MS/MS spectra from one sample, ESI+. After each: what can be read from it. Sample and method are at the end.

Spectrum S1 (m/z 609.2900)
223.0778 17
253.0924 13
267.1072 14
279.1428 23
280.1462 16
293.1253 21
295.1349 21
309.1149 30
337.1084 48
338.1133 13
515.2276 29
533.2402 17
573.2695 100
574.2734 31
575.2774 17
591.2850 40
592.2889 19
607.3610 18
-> Mass differences fit H2O to 591.2850, 2 H2O to 573.2695. Elutes at 374 s.

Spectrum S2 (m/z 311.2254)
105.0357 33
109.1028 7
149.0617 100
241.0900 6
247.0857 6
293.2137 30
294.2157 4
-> Assigned ions: 293.2137 C18H29O3+, 149.0617 C9H9O2+, 109.1028 C8H13+. Ion C18H31O4+, likely [M+H]+ of C18H30O4; structure open. (p = 0.87). Elutes at 377 s.

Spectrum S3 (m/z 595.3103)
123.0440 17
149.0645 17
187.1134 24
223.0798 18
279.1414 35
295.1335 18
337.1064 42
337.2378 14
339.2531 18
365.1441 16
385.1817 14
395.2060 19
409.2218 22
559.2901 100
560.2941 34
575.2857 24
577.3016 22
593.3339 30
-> Fragments: 559.2901 C38H39O4+, 337.1064 C20H17O5+, 279.1414 C19H19O2+, 187.1134 C13H15O+. Best ion formula, uncertain: C38H43O6+. (p = 0.59). Elutes at 378 s.

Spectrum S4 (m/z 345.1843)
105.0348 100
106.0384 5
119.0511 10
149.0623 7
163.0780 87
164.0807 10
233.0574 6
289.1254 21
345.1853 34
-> Best ion formula, uncertain: C15H31NaO5P+. Likely class: Organic phosphonic acids and derivatives. This scan alone may not settle the call. (p = 0.72). Elutes at 387 s.
Possible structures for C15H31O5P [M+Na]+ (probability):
butyl 3-dibutoxyphosphorylpropanoate, CCCCOC(=O)CCP(=O)(OCCCC)OCCCC (29%)
butyl 2-dibutoxyphosphorylpropanoate, CCCCOC(=O)C(C)P(=O)(OCCCC)OCCCC (4%)
something else (67%)

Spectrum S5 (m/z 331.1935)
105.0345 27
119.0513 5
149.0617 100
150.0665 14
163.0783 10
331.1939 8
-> Tentative formulas, best first: C17H31O4S+ 0.24. Elutes at 388 s.

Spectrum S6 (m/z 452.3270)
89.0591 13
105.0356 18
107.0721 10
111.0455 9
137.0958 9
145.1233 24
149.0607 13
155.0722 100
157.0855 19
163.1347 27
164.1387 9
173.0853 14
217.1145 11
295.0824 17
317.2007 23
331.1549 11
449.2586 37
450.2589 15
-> [M+NH4]+ of C22H42O8; probably Bis[2-(2-butoxyethoxy)ethyl] hexandioate, CCCCOCCOCCOC(=O)CCCCC(=O)OCCOCCOCCCC or a near isomer. This scan alone may not settle the call. (p = 0.82). Elutes at 399 s.
Possible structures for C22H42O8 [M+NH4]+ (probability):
Bis[2-(2-butoxyethoxy)ethyl] hexandioate, CCCCOCCOCCOC(=O)CCCCC(=O)OCCOCCOCCCC (45%)
bis[2-(2-butoxyethoxy)ethyl] 2-propylpropanedioate, CCCCOCCOCCOC(=O)C(CCC)C(=O)OCCOCCOCCCC (3%)
bis[2-(2-butoxyethoxy)ethyl] 3-methylpentanedioate, CCCCOCCOCCOC(=O)CC(C)CC(=O)OCCOCCOCCCC (3%)
something else (49%)

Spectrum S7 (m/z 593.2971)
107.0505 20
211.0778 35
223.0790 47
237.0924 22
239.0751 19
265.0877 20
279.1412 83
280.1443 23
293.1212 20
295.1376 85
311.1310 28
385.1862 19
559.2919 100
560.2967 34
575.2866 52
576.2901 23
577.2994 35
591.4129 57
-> Tentative formulas, best first: C31H45O11+ 0.78; C32H41N4O7+ 0.15. Top candidate: [M+H]+ of C31H44O11. Mass differences fit H2O to 575.2866. Elutes at 403 s.

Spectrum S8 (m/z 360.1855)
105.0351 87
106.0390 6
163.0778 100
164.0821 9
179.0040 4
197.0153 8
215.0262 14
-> Best ion formula, uncertain: C20H26NO5+. This ion alone may not settle the call. Much of the strong signal is not assigned to this ion. Elutes at 404 s.

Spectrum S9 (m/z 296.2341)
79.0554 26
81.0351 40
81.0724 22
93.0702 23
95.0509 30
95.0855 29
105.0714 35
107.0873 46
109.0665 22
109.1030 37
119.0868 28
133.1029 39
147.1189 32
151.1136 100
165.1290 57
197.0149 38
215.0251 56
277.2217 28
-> Tentatively the lipid FA 18:3;O (C18H30O3, [M+H]+). What was isolated is the M+1 isotope of that ion. (p = 0.62). Elutes at 407 s.

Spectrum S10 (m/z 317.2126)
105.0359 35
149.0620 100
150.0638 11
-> Best ion formula, uncertain: C18H30NaO3+. This ion alone may not settle the call. Much of the strong signal is not assigned to this ion. Elutes at 412 s.

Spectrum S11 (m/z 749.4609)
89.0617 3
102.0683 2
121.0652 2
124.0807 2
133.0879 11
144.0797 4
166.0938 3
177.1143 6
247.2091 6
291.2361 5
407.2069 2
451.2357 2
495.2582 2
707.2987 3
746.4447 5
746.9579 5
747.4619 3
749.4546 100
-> By mass alone: 89.0617 C4H9O2+. Possible markers: 89.0617 (polyethylene glycol unit). Elutes at 414 s.

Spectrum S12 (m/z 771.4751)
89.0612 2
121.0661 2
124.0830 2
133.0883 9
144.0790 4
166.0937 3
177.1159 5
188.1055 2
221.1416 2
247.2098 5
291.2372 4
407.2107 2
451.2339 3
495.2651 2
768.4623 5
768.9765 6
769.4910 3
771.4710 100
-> By mass alone: 89.0612 C4H9O2+. Possible markers: 89.0612 (polyethylene glycol unit). Elutes at 415 s.

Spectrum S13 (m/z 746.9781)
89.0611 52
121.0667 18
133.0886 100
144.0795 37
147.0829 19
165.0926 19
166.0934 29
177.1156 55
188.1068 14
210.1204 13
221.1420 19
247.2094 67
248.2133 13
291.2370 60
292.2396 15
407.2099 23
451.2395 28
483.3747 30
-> By mass alone: 89.0611 C4H9O2+. Possible markers: 89.0611 (polyethylene glycol unit). Elutes at 416 s.

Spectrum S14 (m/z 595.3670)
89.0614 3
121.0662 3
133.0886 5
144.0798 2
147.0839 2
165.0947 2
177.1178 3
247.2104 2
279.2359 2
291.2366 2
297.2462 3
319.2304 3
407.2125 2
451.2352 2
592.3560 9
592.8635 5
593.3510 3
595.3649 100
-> By mass alone: 89.0614 C4H9O2+. Possible markers: 89.0614 (polyethylene glycol unit). Elutes at 421 s.

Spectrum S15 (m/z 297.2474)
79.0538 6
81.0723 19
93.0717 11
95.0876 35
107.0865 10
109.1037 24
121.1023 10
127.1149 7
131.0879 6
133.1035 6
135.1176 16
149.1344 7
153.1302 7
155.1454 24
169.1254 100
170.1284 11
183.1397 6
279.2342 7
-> By mass alone: 149.1344 C11H17+, 95.0876 C7H11+, 93.0717 C7H9+. Elutes at 421 s.

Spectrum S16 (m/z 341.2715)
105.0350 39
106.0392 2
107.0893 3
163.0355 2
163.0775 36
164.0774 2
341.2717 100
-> Tentative formulas, best first: C20H37O4+ 0.20. Elutes at 424 s.

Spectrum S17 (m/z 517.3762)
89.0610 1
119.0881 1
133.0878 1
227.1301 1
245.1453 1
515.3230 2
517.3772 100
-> Best ion formula, uncertain: C26H54NaO8+. This ion alone may not settle the call. Elutes at 425 s.

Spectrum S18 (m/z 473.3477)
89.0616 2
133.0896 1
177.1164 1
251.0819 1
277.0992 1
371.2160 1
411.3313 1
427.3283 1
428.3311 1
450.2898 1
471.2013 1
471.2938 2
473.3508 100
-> Best ion formula, uncertain: C26H49O7+. This scan alone may not settle the call. Elutes at 428 s.

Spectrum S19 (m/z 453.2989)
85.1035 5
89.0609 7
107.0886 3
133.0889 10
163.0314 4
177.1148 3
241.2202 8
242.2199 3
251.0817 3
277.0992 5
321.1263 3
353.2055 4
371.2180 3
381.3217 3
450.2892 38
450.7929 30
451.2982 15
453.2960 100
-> By mass alone: 89.0609 C4H9O2+. Possible markers: 89.0609 (polyethylene glycol unit). Elutes at 429 s.

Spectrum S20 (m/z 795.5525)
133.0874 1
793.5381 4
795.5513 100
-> Best ion formula, uncertain: C39H80NaO14+. This ion alone may not settle the call. Elutes at 430 s.

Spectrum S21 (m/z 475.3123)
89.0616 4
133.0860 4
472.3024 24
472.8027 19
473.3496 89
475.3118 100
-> Best ion formula, uncertain: C27H43N2O5+. This spectrum alone may not be enough to confirm it. Much of the strong signal is not assigned to this ion. Elutes at 431 s.

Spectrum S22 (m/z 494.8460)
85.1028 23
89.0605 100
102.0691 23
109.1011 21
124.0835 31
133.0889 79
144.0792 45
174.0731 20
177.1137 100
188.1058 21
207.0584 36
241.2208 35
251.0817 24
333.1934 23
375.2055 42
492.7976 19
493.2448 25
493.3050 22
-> By mass alone: 89.0605 C4H9O2+, 85.1028 C6H13+. Possible markers: 89.0605 (polyethylene glycol unit). Elutes at 432 s.

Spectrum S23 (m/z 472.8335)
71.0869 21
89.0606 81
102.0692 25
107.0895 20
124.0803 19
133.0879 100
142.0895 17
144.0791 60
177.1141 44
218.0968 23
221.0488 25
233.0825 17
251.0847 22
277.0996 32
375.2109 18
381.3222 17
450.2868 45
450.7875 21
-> By mass alone: 89.0606 C4H9O2+, 71.0869 C5H11+. Possible markers: 89.0606 (polyethylene glycol unit). Elutes at 432 s.

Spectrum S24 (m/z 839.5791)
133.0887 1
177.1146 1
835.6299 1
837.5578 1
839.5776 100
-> Best ion formula, uncertain: C41H84NaO15+. This scan alone may not settle the call. Elutes at 436 s.

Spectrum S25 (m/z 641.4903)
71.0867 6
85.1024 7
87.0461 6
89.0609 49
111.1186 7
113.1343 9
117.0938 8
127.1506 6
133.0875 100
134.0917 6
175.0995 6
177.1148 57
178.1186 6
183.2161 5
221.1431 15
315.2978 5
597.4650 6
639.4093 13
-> Ion C33H69O11+, likely [M+H]+ of C33H68O11; structure open. This scan alone may not settle the call. (p = 0.86). Elutes at 437 s.
Possible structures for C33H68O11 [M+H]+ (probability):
C13-Alcohol-10-ethoxylate, CCCCCCCCCCCCCOCCOCCOCCOCCOCCOCCOCCOCCOCCOCCO (27%)
something else (73%)

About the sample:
Species: Homo sapiens
Instrument: maXis
Preparation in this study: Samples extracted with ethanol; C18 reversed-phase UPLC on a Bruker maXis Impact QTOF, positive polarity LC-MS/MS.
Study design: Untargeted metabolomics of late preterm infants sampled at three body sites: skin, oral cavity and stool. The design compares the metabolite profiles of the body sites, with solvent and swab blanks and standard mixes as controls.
Clinical group: healthy late preterm infant
Material: skin swab
Method: C18 RP-UPLC maXis Impact positive mode
Repository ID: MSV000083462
